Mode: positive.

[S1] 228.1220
55.0576(762), 69.0724(561), 72.0488(508), 82.0617(677), 83.0508(502),
83.0872(1903), 84.0872(549), 85.0289(537) C4H5O2+, 86.0604(853) C4H8NO+, 91.0549(736) C7H7+,
98.0983(684), 99.0448(9999) C5H7O2+, 99.0536(1476), 100.0423(420), 100.0486(509),
102.0589(493), 110.0589(471) C6H8NO+, 111.0437(806) C6H7O2+, 112.1128(1072) C7H14N+, 112.1219(577),
114.0922(1276) C6H12NO+, 116.0738(643), 117.0585(926), 124.0767(432) C7H10NO+, 128.0726(3271),
129.0524(432), 129.0715(1489), 129.0816(630), 130.0648(444) C9H8N+, 134.0607(418) C8H8NO+,
146.0739(481), 146.0830(1097), 146.0908(686), 157.0759(496)
Annotation?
Best ion formula, uncertain: C11H18NO4+. (p = 0.54). Eluted at 2.5 min.

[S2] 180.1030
55.0318(415), 69.0468(674), 79.0521(673), 81.0456(501), 81.0707(743) C6H9+,
91.0558(1182) C7H7+, 95.0482(517) C6H7O+, 95.0575(462), 96.0549(1103), 98.9603(704),
106.0629(845), 110.0654(829), 120.0785(1390), 120.0855(613), 121.0878(5244),
122.0992(485), 124.0522(9999), 134.0964(474) C9H12N+, 136.0422(611), 146.0954(2417),
147.1049(1706), 151.1021(496), 153.0758(579), 162.1295(2739), 163.1235(603)
Best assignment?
C10H14NO2+; most likely C10H13NO2 as [M+H]+. No structure assigned. (p = 0.78). Eluted at 2.6 min.

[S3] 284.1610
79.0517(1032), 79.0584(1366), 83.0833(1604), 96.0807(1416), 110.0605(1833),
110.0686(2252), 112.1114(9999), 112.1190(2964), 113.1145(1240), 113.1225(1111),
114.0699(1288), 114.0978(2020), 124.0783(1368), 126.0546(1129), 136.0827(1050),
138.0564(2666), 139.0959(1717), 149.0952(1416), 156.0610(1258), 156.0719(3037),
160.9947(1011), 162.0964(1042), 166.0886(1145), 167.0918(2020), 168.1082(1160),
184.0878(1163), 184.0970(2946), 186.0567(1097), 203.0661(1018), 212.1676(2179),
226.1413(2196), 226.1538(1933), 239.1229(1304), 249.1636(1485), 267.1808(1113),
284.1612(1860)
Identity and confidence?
Best ion formula, uncertain: C13H22N3O4+. The call may need more than this one scan. Eluted at 2.9 min.

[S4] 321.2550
83.0843(650) C6H11+, 100.1128(9999) C6H14N+, 111.0808(3745) C7H11O+, 112.1127(3276) C7H14N+, 192.1745(568) C13H22N+,
304.1932(425)
What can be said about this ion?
[M+H]+ of C19H32N2O2; best candidate, uncertain: Camylofin, CCN(CC)CCNC(C(=O)OCCC(C)C)c1ccccc1. (p = 0.54). Eluted at 4.0 min.
Chance of each structure for C19H32N2O2 [M+H]+: Camylofin, CCN(CC)CCNC(C(=O)OCCC(C)C)c1ccccc1 (54%) | not listed (46%)

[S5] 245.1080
55.0582(5302), 67.0522(1981), 69.0705(6523) C5H9+, 77.0434(1319) C3H9S+, 79.0535(5205) C6H7+,
79.0604(3078), 83.0856(5532) C6H11+, 91.0524(1345), 91.0575(4228) C4H11S+, 97.1012(9999) C7H13+,
97.1071(2878), 105.0707(1263), 107.0473(1692), 107.0869(1867), 111.0836(1404),
123.0728(1423), 125.0953(5507), 125.1045(1706), 131.0791(1175), 135.0962(1321) C5H15N2S+,
144.0789(1279), 145.0664(1341), 148.1100(1300), 155.0798(1300), 163.0858(2058) C9H11N2O+,
163.0971(2113) C8H11N4+, 164.0902(1151), 164.1110(2571), 171.0807(1141), 171.1107(1898),
187.0378(1894), 188.0811(1631), 200.1059(1197), 200.1485(1465), 215.1315(1650),
229.1816(1155)
What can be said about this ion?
Best ion formula, uncertain: C9H17N4O2S+. This scan alone may not settle the call. (p = 0.65). Eluted at 4.3 min.
Chance of each structure for C9H16N4O2S [M+H]+: 8-(5-sulfanylidene-2H-tetrazol-1-yl)octanoic acid, O=C(O)CCCCCCCn1[nH]nnc1=S (24%) | not listed (76%)

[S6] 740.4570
89.0604(2856) C4H9O2+, 131.0708(591) C6H11O3+, 133.0867(9999) C6H13O3+, 175.0985(662), 177.1131(4594) C8H17O4+,
221.1394(1120) C10H21O5+, 265.1672(936), 309.1933(638), 723.4383(6288) C32H67O17+, 724.4442(1610),
740.4651(4360) C32H70NO17+ (precursor)
Which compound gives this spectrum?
[M+NH4]+ of C32H66O17; best candidate, uncertain: HO-PEG16-OH, OCCOCCOCCOCCOCCOCCOCCOCCOCCOCCOCCOCCOCCOCCOCCOCCO. This scan alone may not settle the call. (p = 0.51). Eluted at 4.9 min.
Chance of each structure for C32H66O17 [M+NH4]+: HO-PEG16-OH, OCCOCCOCCOCCOCCOCCOCCOCCOCCOCCOCCOCCOCCOCCOCCOCCO (51%) | not listed (49%)

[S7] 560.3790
59.0524(596), 89.0600(8764) C4H9O2+, 101.0612(2802) C5H9O2+, 103.0757(9999) C5H11O2+, 112.1101(634),
112.1188(987), 114.0931(1239), 115.0777(765), 117.0908(2820) C6H13O2+, 126.1272(623),
131.1083(636), 133.0883(6122), 135.0791(610) C9H11O+, 138.0660(707), 147.1027(9843) C7H15O3+,
148.1034(785), 161.1146(3322), 161.1259(1788), 172.1335(1643) C9H18NO2+, 175.1370(500),
191.1280(2641) C9H19O4+, 205.1424(3701) C10H21O4+, 206.1491(645), 219.1593(2470) C11H23O4+, 245.1572(486),
249.1743(837), 263.1845(709) C13H27O5+, 307.2224(652), 321.2255(484) C16H33O6+, 431.8581(512),
445.1373(720), 478.2148(701), 540.3226(902), 543.3187(561)
Annotation?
Best ion formula, uncertain: C29H54NO9+. The call may need more than this one scan. (p = 0.53). Eluted at 6.4 min.

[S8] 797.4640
141.0180(933) C6H5O4+, 159.0266(497), 163.0600(973) C6H11O5+, 177.0390(570) C6H9O6+, 203.1788(637) C15H23+,
247.2101(575), 405.3536(648), 423.3638(7372) C30H47O+, 424.3658(2075), 441.3742(9999) C30H49O2+,
442.3777(2663), 511.1531(435), 581.3859(401) C29H57O11+, 599.3951(1589), 600.3969(715),
797.4600(4392) C42H69O14+ (precursor)
Best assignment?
[M+H]+ of C42H68O14; a weak lead is Soyasaponin III, CC1(C)CC(O)C2(C)CCC3(C)C(=CCC4C5(C)CCC(OC6OC(C(=O)O)C(O)C(O)C6OC6OC(CO)C(O)C(O)C6O)C(C)(CO)C5CCC43C)C2C1 or something close to it. (p = 0.52). Eluted at 7.4 min.
Chance of each structure for C42H68O14 [M+H]+: Soyasaponin III, CC1(C)CC(O)C2(C)CCC3(C)C(=CCC4C5(C)CCC(OC6OC(C(=O)O)C(O)C(O)C6OC6OC(CO)C(O)C(O)C6O)C(C)(CO)C5CCC43C)C2C1 (38%) | CC1(C)CC2C3=CCC4C5(C)CCC(OC6OC(C(=O)O)C(O)C(O)C6OC6OC(CO)C(O)C(O)C6O)C(C)(CO)C5CCC4(C)C3(C)CCC2(C)CC1O (13%) | not listed (49%)

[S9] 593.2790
118.0664(761) C8H8N+, 120.0802(748) C8H10N+, 146.0602(7768) C9H8NO+, 175.0870(882) C10H11N2O+, 182.0804(517) C9H12NO3+,
182.1541(1686) C11H20NO+, 203.0811(9999) C11H11N2O2+, 204.0853(731), 210.1496(4035) C12H20NO2+, 239.1045(464),
265.0873(472), 282.1115(1199), 293.1263(534), 327.1361(966), 355.2026(1182),
384.1553(749), 593.2809(481) C32H41N4O5S+ (precursor)
Which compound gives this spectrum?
C32H41N4O5S+; most likely C32H37N3O5S as [M+NH4]+. No structure assigned. (p = 0.72). Eluted at 7.7 min.

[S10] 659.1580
149.0231(1259) C8H5O3+, 207.0659(4081) C11H11O4+, 247.0518(509), 247.0674(499) C6H15O10+, 265.1067(9715),
266.1015(527), 266.1180(666), 305.0922(689) C21H14NaO+, 305.1082(691) C9H21O11+, 435.1068(4395),
436.1035(518), 453.1147(9999), 454.1066(618), 454.1225(761), 493.1556(541),
511.1568(7159), 512.1678(1066), 567.8929(508)
Best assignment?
Best ion formula, uncertain: C29H32NaO16+. (p = 0.67). Eluted at 7.7 min.

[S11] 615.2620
112.1109(1119) C7H14N+, 351.2107(1349), 388.1442(887), 403.1044(2734), 435.2914(897) C29H39O3+,
452.2212(9999), 453.2340(1562), 587.2845(7498), 587.3053(1287), 588.2895(2682),
597.2634(1383), 598.2753(1341)
Annotation?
Best ion formula, uncertain: C32H40N4NaO5S+. Another ion of the same compound would help confirm this. (p = 0.71). Eluted at 7.7 min.

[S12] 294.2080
56.0529(544), 81.0726(1226), 82.0717(708), 83.0868(1193) C6H11+, 91.0540(716) C7H7+,
93.0689(987) C7H9+, 93.0787(653), 98.0951(564) C6H12N+, 100.1113(539) C6H14N+, 101.0258(845),
105.0696(547) C8H9+, 107.0871(2440) C8H11+, 109.1012(742) C8H13+, 110.0994(666), 119.0853(1960) C9H11+,
121.1015(1261) C9H13+, 121.1104(871), 133.0983(1293), 137.0592(905) C8H9O2+, 149.1334(1870) C11H17+,
151.1073(505), 151.1144(780), 152.1148(1642), 159.0443(544) C10H7O2+, 161.0951(579) C11H13O+,
165.0548(1334) C9H9O3+, 165.1318(514), 166.1598(9999) C11H20N+, 167.1084(524), 175.1112(1959) C12H15O+,
188.0835(594), 193.1253(1158), 194.1515(697), 221.1144(772), 221.1228(1835),
264.1803(584)
Identity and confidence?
Best ion formula, uncertain: C17H28NO3+. This scan alone may not settle the call. (p = 0.69). Eluted at 7.8 min.

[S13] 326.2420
107.0866(586) C8H11+, 124.1183(573), 138.1290(456) C9H16N+, 163.1499(1082), 180.1752(9999) C12H22N+,
181.1791(649), 208.1696(4743) C13H22NO+
Identity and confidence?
Best ion formula, uncertain: C20H33NNaO+. Another ion of the same compound would help confirm this. (p = 0.68). Eluted at 8.3 min.

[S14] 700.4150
87.0444(657) C4H7O2+, 89.0613(3947) C4H9O2+, 105.0680(1640), 105.0766(956), 119.0537(727),
121.0657(2824) C8H9O+, 131.0688(807) C6H11O3+, 131.0755(510), 131.0866(806) C10H11+, 133.0861(9999) C6H13O3+,
135.0843(632), 147.0854(933), 149.0960(1005) C10H13O+, 175.1005(832), 177.1158(3972),
209.1103(474), 219.1208(550) C10H19O5+, 221.1362(786) C10H21O5+, 223.1122(860) C16H15O+, 225.1270(1517) C16H17O+,
251.1453(1555) C18H19O+, 255.1687(481), 265.1600(917) C19H21O+, 269.1570(4870) C11H25O7+, 270.1566(1015) C10H24NO7+,
307.1888(500) C18H27O4+, 309.1954(948), 313.1748(795), 313.1938(581) C24H25+, 401.2289(613),
579.3362(1066) C28H51O12+, 639.3774(550), 683.3885(1848) C32H59O15+, 683.4079(2052), 684.4045(2656),
700.4217(4267)
Annotation?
Best ion formula, uncertain: C32H62NO15+. The call may need more than this one scan. (p = 0.54). Eluted at 8.5 min.

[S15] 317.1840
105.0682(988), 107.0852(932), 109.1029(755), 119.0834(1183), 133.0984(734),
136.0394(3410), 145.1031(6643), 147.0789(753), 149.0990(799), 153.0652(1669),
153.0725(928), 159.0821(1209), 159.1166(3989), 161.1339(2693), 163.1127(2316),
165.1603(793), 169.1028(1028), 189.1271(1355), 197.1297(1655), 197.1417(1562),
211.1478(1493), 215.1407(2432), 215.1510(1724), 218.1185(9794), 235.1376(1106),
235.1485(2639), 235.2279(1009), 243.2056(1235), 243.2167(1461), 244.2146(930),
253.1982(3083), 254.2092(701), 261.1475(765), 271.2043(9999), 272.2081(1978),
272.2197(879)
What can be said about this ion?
Best ion formula, uncertain: C13H25N4O5+. The call may need more than this one scan. Much of the strong signal is not assigned to this ion. Eluted at 8.6 min.

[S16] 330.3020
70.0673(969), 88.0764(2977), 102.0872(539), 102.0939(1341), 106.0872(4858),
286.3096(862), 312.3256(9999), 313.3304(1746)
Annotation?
Best ion formula, uncertain: C19H40NO3+. Eluted at 8.6 min.

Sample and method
Source given for the study: cover crops
Preparation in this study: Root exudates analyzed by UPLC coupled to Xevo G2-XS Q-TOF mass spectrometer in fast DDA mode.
Material: root exudate
Data set: CoverCrop RootExudates LCMS/MS DDA
Repository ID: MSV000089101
